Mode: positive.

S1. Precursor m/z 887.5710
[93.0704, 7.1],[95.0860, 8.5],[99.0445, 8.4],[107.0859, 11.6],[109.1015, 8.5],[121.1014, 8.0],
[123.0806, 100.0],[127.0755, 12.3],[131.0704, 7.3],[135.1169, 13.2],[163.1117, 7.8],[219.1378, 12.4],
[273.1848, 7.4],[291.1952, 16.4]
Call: Low-mass fragments fit 163.1117 C11H15O+, 135.1169 C10H15+, 131.0704 C6H11O3+, 127.0755 C7H11O2+, 109.1015 C8H13+, 107.0859 C8H11+, 99.0445 C5H7O2+, 95.0860 C7H11+, 93.0704 C7H9+. No confident formula. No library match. RT = 10.0 min

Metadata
Source given for the study: environmental samples
MS platform: Q Exactive
Method: positive mode
Material: seawater dissolved organic matter
Extract: PPL solid-phase extraction
Setting: sea foam
Project: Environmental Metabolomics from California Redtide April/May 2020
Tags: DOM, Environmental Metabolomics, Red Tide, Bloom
